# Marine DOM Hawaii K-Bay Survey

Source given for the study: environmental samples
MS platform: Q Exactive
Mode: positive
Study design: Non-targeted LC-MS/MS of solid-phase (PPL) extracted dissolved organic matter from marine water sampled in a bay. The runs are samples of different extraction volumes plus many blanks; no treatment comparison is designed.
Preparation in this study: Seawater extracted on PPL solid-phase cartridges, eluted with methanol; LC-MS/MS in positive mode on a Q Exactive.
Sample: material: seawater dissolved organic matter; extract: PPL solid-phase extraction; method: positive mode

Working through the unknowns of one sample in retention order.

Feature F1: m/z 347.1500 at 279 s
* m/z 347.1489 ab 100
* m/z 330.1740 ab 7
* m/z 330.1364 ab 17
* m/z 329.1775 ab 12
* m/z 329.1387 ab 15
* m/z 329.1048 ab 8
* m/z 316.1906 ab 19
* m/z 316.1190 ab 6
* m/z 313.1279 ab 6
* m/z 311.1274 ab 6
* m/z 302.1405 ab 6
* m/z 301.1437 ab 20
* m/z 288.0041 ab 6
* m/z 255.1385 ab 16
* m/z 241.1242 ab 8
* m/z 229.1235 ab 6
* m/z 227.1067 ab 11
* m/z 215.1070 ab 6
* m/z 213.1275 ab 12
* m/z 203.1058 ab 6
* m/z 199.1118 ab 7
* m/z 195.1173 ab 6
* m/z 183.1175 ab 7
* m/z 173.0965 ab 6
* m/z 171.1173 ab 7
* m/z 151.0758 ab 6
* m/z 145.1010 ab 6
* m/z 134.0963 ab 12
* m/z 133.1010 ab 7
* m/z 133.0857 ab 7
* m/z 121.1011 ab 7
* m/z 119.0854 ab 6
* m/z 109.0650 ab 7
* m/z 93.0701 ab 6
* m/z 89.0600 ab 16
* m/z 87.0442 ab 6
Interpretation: Ion formula probably C19H23O6+. This ion alone may not settle the call. Estimated probability 0.56.
Fragment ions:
  347.1489: C19H23O6+ precursor
  329.1387: C19H21O5+ (loss of H2O)
  311.1274: C19H19O4+ (loss of 2 H2O)
  301.1437: C18H21O4+ (loss of CH2O2)
  255.1385: C17H19O2+ (loss of C2H4O4)
  229.1235: C15H17O2+
  227.1067: C15H15O2+
  215.1070: C14H15O2+
  213.1275: C15H17O+
  203.1058: C13H15O2+
  199.1118: C14H15O+
  195.1173: C15H15+
  183.1175: C14H15+
  173.0965: C12H13O+
  171.1173: C13H15+
  151.0758: C9H11O2+
  145.1010: C11H13+
  133.1010: C10H13+
  133.0857: C6H13O3+
  121.1011: C9H13+
  119.0854: C9H11+
  109.0650: C7H9O+
  93.0701: C7H9+
  89.0600: C4H9O2+
  87.0442: C4H7O2+

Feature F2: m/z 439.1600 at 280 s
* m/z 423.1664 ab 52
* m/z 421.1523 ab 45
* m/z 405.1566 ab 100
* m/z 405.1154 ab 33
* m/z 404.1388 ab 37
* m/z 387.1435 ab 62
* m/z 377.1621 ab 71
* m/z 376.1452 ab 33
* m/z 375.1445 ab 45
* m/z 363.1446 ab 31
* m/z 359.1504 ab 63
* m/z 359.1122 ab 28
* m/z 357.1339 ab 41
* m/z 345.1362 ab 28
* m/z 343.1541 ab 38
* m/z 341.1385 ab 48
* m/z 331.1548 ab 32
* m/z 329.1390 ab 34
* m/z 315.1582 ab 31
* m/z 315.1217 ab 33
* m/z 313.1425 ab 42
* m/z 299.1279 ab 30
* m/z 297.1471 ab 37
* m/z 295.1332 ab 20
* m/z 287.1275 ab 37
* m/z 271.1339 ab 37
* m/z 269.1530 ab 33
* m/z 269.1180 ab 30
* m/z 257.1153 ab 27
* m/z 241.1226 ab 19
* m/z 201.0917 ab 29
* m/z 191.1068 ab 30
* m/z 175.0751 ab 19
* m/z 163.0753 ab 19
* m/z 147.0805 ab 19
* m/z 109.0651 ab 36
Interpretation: C21H27O10+; most likely C21H26O10 as [M+H]+. No structure assigned. Estimated probability 0.92.
Fragment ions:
  421.1523: C21H25O9+ (loss of H2O)
  377.1621: C20H25O7+ (loss of CH2O3)
  375.1445: C20H23O7+ (loss of CH2O2 + H2O)
  363.1446: C19H23O7+ (loss of C2H4O3)
  359.1504: C20H23O6+ (loss of CH4O4)
  359.1122: C19H19O7+ (loss of C2H8O3)
  357.1339: C20H21O6+ (loss of CH6O4)
  343.1541: C20H23O5+ (loss of CH4O5)
  341.1385: C20H21O5+ (loss of CH6O5)
  331.1548: C19H23O5+
  329.1390: C19H21O5+
  315.1582: C19H23O4+
  315.1217: C18H19O5+
  313.1425: C19H21O4+
  299.1279: C18H19O4+
  297.1471: C19H21O3+
  295.1332: C19H19O3+
  287.1275: C17H19O4+
  271.1339: C17H19O3+
  269.1530: C18H21O2+
  269.1180: C17H17O3+
  241.1226: C16H17O2+
  201.0917: C13H13O2+
  191.1068: C12H15O2+
  175.0751: C11H11O2+
  163.0753: C10H11O2+
  147.0805: C10H11O+
  109.0651: C7H9O+

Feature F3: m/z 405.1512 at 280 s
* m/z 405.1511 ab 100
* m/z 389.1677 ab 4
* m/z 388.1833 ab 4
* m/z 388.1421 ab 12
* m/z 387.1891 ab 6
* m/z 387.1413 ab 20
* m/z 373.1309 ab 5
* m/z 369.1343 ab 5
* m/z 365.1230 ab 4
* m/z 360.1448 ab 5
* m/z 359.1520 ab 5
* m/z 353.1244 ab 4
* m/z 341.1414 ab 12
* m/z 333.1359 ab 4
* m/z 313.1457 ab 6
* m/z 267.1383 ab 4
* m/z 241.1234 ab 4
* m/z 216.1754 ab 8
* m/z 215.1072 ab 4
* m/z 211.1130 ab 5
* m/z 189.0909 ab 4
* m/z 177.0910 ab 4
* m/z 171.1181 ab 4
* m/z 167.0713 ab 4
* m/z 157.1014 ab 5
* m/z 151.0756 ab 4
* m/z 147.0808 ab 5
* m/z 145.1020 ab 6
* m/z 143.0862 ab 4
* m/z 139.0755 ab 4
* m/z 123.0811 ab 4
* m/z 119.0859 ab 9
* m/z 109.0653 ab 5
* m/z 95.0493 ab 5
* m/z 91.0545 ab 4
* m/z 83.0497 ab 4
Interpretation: Ion formula probably C19H26NaO8+. Estimated probability 0.84.
Fragment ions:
  405.1511: C19H26NaO8+ precursor
  387.1413: C19H24NaO7+ (loss of H2O)
  353.1244: C17H21O8+ (loss of C2H5Na)
  313.1457: C19H21O4+ (loss of H5NaO4)
  267.1383: C18H19O2+
  241.1234: C16H17O2+
  215.1072: C14H15O2+
  211.1130: C15H15O+
  189.0909: C12H13O2+
  177.0910: C11H13O2+
  171.1181: C13H15+
  167.0713: C9H11O3+
  157.1014: C12H13+
  151.0756: C9H11O2+
  147.0808: C10H11O+
  145.1020: C11H13+
  143.0862: C11H11+
  139.0755: C8H11O2+
  123.0811: C8H11O+
  119.0859: C9H11+
  109.0653: C7H9O+
  95.0493: C6H7O+
  91.0545: C7H7+
  83.0497: C5H7O+

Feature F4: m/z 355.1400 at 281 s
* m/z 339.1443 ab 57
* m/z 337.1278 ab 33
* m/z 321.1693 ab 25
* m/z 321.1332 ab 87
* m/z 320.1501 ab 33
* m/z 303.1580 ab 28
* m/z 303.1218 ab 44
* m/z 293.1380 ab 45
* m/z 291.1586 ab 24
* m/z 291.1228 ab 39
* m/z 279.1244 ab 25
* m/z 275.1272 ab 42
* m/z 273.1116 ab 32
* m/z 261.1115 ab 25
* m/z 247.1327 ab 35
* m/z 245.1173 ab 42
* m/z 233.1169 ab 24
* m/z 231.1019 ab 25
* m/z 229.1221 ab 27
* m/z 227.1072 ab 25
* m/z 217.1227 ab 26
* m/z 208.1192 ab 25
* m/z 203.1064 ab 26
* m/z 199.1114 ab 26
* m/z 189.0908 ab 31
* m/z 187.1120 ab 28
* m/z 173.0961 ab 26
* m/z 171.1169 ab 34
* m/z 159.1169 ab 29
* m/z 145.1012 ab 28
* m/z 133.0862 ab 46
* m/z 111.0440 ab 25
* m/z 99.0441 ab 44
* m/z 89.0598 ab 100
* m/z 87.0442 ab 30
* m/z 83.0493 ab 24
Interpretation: Ion formula probably C17H23O8+. Estimated probability 0.58.
Fragment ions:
  337.1278: C17H21O7+ (loss of H2O)
  293.1380: C16H21O5+ (loss of CH2O3)
  291.1228: C16H19O5+ (loss of CH2O2 + H2O)
  279.1244: C15H19O5+ (loss of C2H4O3)
  275.1272: C16H19O4+ (loss of CH4O4)
  273.1116: C16H17O4+ (loss of CH6O4)
  261.1115: C15H17O4+ (loss of C2H6O4)
  247.1327: C15H19O3+
  245.1173: C15H17O3+
  233.1169: C14H17O3+
  231.1019: C14H15O3+
  229.1221: C15H17O2+
  227.1072: C15H15O2+
  217.1227: C14H17O2+
  203.1064: C13H15O2+
  199.1114: C14H15O+
  189.0908: C12H13O2+
  187.1120: C13H15O+
  173.0961: C12H13O+
  171.1169: C13H15+
  159.1169: C12H15+
  145.1012: C11H13+
  133.0862: C6H13O3+
  111.0440: C6H7O2+
  99.0441: C5H7O2+
  89.0598: C4H9O2+
  87.0442: C4H7O2+
  83.0493: C5H7O+

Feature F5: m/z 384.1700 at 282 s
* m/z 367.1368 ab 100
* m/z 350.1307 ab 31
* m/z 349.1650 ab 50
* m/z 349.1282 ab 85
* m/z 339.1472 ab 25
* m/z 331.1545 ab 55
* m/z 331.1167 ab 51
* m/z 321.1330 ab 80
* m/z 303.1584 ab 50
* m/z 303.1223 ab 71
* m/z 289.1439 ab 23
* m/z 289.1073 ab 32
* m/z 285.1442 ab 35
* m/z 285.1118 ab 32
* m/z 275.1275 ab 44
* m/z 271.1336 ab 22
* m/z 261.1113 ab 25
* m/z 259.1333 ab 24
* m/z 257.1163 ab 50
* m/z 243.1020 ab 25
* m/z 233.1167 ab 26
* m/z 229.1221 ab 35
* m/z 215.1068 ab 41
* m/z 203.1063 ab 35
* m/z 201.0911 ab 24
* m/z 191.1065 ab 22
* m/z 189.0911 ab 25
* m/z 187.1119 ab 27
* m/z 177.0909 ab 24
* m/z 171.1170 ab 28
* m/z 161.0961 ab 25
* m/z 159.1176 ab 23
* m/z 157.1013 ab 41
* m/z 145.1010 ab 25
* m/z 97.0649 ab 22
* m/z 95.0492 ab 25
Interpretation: Probably not a sample metabolite as such: calcium adduct ion, CaC18H29N2O3Na+. Estimated probability 0.63.

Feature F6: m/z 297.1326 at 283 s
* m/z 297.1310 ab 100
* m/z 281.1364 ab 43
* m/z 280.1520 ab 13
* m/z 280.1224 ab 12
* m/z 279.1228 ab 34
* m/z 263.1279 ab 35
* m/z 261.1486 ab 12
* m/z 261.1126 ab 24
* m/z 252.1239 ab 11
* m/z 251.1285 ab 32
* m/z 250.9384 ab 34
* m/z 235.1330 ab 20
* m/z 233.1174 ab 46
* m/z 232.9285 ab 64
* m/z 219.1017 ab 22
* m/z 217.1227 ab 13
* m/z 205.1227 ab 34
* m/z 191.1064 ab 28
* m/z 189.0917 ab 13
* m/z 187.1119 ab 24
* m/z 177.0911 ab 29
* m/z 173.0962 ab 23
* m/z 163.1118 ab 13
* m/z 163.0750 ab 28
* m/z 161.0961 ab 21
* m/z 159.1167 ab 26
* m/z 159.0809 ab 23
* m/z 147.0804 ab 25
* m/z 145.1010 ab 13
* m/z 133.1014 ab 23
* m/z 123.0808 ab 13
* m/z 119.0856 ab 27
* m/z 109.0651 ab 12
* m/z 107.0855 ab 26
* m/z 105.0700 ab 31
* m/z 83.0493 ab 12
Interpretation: Neutral losses: H2O to 279.1228, 2 H2O to 261.1126, CH2O2 to 251.1285, CH2O2 + H2O to 233.1174. Low-mass fragments fit 159.1167 C12H15+, 145.1010 C11H13+, 133.1014 C10H13+, 123.0808 C8H11O+, 119.0856 C9H11+, 107.0855 C8H11+, 105.0700 C8H9+. No formula scored well. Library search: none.

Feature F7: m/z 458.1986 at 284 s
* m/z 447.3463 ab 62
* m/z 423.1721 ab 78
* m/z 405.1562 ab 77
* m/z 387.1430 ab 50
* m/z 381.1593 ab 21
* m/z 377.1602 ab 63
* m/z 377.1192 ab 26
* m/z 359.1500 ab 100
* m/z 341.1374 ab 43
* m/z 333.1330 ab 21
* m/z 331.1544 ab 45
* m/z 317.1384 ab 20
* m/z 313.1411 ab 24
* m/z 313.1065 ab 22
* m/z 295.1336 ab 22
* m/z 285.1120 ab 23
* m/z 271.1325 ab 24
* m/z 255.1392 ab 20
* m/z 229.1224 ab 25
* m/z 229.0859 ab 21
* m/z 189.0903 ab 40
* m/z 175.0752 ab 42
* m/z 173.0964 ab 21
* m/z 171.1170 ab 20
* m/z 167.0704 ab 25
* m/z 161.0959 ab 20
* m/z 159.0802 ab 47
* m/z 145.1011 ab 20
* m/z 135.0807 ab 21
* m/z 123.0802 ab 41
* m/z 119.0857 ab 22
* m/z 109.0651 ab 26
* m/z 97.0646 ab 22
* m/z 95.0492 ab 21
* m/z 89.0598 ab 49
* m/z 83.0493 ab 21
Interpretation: Low-mass fragments fit 171.1170 C13H15+, 145.1011 C11H13+, 119.0857 C9H11+, 89.0598 C4H9O2+. Often a marker: 89.0598 (polyethylene glycol unit); isomers are possible. No formula scored well. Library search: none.

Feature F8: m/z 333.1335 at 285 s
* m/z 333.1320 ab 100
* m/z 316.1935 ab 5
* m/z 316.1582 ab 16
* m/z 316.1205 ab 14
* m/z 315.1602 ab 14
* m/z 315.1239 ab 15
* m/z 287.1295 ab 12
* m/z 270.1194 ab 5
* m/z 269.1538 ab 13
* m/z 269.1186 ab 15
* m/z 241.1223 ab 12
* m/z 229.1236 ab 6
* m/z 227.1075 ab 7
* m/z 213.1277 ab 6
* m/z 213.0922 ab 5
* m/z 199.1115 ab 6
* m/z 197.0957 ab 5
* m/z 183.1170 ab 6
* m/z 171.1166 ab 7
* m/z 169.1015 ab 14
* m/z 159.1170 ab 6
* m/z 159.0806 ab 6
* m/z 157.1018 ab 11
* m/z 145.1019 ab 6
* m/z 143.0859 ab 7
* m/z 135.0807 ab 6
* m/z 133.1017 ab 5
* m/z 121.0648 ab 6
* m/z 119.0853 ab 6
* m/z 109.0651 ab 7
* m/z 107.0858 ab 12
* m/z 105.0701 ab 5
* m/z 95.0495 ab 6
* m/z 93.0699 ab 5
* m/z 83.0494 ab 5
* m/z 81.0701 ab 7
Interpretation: C18H21O6+; most likely C18H20O6 as [M+H]+. No structure assigned. Estimated probability 0.74.
Fragment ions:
  333.1320: C18H21O6+ precursor
  315.1239: C18H19O5+ (loss of H2O)
  287.1295: C17H19O4+ (loss of CH2O2)
  269.1186: C17H17O3+ (loss of CH2O2 + H2O)
  241.1223: C16H17O2+ (loss of C2H4O4)
  229.1236: C15H17O2+
  227.1075: C15H15O2+
  213.1277: C15H17O+
  213.0922: C14H13O2+
  199.1115: C14H15O+
  197.0957: C14H13O+
  183.1170: C14H15+
  171.1166: C13H15+
  169.1015: C13H13+
  159.1170: C12H15+
  159.0806: C11H11O+
  157.1018: C12H13+
  145.1019: C11H13+
  143.0859: C11H11+
  135.0807: C9H11O+
  133.1017: C10H13+
  121.0648: C8H9O+
  119.0853: C9H11+
  109.0651: C7H9O+
  107.0858: C8H11+
  105.0701: C8H9+
  95.0495: C6H7O+
  93.0699: C7H9+
  83.0494: C5H7O+
  81.0701: C6H9+

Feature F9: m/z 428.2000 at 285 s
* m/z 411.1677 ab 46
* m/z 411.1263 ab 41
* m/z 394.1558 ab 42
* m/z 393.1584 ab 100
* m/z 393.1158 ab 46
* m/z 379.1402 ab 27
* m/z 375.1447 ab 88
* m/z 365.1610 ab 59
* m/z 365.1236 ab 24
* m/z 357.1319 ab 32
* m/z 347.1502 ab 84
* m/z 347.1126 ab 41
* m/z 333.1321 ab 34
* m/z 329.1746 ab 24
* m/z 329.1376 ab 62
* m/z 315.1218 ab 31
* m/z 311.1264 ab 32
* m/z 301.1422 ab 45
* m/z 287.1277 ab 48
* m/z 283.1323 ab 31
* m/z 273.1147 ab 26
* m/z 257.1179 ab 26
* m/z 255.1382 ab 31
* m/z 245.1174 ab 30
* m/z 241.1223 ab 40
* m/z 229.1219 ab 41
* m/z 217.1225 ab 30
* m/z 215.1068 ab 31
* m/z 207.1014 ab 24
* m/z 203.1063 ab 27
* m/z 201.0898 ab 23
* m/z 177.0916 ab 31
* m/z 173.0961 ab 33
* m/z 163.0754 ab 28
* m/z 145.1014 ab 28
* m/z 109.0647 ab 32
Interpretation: Low-mass fragments fit 145.1014 C11H13+. No formula scored well. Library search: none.

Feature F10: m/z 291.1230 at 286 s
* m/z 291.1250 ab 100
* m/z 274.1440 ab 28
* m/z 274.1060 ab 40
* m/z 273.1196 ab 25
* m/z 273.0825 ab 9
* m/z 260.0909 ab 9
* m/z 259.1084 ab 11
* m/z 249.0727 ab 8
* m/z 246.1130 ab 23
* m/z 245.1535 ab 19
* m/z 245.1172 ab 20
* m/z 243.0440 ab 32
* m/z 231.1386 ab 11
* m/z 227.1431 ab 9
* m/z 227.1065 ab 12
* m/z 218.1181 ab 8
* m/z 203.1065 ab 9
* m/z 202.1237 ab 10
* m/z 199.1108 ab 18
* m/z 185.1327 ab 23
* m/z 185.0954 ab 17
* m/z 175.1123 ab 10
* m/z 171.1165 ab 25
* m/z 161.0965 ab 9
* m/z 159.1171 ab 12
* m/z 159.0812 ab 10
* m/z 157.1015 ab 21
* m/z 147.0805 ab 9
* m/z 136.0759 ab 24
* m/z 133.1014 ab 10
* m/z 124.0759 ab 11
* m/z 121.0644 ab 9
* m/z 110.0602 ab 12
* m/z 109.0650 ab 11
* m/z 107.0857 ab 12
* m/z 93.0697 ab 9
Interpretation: Ion formula probably C16H19O5+.

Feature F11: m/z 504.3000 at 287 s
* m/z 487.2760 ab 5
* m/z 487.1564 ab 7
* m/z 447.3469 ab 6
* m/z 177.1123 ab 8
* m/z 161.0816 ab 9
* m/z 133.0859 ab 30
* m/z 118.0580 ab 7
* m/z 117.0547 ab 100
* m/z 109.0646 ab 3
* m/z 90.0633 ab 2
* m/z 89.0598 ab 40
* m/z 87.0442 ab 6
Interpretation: Likely COC(=O)COCCOCCOCCOCCOCCOCCOCCOCCOCCO (C21H42O12, [M+NH4]+). Likely class: Carboxylic acids and derivatives. Estimated probability 0.76.
Fragment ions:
  487.2760: C21H43O12+ (loss of NH3)
  177.1123: C8H17O4+
  161.0816: C7H13O4+
  133.0859: C6H13O3+
  117.0547: C5H9O3+
  89.0598: C4H9O2+
  87.0442: C4H7O2+
Possible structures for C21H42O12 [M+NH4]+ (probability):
  COC(=O)COCCOCCOCCOCCOCCOCCOCCOCCOCCO, p=0.76
  not listed, p=0.24

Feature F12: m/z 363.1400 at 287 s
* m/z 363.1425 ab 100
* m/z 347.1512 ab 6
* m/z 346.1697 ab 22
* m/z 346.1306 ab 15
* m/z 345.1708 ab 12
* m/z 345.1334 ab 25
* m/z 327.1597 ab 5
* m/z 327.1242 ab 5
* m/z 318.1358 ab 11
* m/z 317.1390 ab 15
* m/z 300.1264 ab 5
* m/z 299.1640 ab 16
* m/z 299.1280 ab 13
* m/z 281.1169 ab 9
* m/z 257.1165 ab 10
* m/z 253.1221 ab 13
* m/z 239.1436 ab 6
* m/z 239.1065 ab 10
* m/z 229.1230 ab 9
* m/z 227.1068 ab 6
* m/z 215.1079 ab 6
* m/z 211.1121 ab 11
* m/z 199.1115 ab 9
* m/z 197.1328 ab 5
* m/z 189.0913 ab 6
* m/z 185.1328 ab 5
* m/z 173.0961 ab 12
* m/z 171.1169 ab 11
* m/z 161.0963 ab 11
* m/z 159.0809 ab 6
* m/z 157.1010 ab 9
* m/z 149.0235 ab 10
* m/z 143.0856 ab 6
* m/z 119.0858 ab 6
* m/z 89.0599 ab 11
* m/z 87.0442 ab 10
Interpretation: Low-mass fragments fit 171.1169 C13H15+, 157.1010 C12H13+, 143.0856 C11H11+, 119.0858 C9H11+, 89.0599 C4H9O2+, 87.0442 C4H7O2+. Often a marker: 89.0599 (polyethylene glycol unit); isomers are possible. No formula scored well. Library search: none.

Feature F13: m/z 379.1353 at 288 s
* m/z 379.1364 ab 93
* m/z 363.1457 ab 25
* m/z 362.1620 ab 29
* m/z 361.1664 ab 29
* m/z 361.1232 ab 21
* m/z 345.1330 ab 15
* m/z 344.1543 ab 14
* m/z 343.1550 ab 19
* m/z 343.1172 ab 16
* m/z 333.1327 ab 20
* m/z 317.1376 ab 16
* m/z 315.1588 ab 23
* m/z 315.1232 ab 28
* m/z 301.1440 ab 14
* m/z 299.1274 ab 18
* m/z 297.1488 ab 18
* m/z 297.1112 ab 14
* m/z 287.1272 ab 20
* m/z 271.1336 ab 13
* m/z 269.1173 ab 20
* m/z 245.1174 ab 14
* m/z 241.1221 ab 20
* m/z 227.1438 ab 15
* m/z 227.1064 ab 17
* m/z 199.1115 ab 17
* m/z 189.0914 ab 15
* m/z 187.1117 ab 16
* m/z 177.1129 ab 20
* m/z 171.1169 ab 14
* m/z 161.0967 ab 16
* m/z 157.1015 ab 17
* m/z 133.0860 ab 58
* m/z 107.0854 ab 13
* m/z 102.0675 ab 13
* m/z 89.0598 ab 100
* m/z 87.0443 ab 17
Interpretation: Low-mass fragments fit 171.1169 C13H15+, 157.1015 C12H13+, 107.0854 C8H11+, 89.0598 C4H9O2+, 87.0443 C4H7O2+. Often a marker: 89.0598 (polyethylene glycol unit); isomers are possible. No formula scored well. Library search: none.

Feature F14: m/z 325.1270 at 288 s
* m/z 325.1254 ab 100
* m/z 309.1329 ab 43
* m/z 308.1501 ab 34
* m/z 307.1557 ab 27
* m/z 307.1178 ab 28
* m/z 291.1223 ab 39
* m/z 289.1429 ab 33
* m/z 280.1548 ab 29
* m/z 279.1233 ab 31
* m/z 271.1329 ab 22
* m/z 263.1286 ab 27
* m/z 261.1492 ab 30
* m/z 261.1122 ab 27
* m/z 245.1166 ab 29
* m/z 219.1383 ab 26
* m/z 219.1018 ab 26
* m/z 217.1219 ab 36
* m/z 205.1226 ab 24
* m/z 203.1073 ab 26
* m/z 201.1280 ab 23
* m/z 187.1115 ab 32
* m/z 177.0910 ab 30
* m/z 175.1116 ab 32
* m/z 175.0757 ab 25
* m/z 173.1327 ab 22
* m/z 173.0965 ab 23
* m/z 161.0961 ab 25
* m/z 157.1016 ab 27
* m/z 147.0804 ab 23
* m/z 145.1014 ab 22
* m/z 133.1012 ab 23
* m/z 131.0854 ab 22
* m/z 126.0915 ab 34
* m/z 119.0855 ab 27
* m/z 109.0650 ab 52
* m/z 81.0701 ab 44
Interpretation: Probably not a sample metabolite as such: calcium adduct ion, CaC13H26O5Na+. Estimated probability 0.65.

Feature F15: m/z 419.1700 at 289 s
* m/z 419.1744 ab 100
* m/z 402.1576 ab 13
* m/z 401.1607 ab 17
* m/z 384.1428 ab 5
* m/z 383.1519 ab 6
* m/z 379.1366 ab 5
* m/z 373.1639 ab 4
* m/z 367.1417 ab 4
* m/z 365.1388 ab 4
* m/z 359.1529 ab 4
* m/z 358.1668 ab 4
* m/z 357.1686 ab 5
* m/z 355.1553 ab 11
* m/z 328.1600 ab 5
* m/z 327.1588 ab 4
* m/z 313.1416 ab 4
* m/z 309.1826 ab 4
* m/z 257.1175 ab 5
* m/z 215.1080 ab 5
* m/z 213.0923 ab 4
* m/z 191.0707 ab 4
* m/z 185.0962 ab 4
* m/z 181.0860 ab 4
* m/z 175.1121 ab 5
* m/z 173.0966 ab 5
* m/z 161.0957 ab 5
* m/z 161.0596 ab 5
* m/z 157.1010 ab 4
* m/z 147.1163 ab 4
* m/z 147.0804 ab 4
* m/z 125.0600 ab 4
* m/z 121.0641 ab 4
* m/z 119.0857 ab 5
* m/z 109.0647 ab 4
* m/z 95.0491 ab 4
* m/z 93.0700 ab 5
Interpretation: Neutral losses: H2O to 401.1607, CH2O2 to 373.1639, CH2O2 + H2O to 355.1553, C6H10O5 to 257.1175. Low-mass fragments fit 157.1010 C12H13+, 147.1163 C11H15+, 119.0857 C9H11+, 93.0700 C7H9+. No formula scored well. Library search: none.

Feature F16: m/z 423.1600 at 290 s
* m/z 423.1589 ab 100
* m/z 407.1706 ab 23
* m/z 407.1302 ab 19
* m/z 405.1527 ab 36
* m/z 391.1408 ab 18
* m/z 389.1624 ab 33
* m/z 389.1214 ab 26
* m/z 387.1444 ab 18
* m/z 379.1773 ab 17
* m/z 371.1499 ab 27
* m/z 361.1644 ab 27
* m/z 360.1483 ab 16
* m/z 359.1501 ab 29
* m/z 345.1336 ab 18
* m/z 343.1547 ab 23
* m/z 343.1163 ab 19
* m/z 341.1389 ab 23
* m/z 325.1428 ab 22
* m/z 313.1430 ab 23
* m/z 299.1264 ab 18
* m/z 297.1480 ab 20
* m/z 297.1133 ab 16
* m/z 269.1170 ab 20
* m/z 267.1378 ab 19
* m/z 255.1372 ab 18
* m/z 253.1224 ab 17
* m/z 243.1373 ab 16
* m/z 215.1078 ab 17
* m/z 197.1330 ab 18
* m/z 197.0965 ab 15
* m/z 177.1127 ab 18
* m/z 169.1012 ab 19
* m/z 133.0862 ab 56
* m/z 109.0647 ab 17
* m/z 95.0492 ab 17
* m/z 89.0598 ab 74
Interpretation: Low-mass fragments fit 169.1012 C13H13+, 89.0598 C4H9O2+. Often a marker: 89.0598 (polyethylene glycol unit); isomers are possible. No formula scored well. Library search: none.
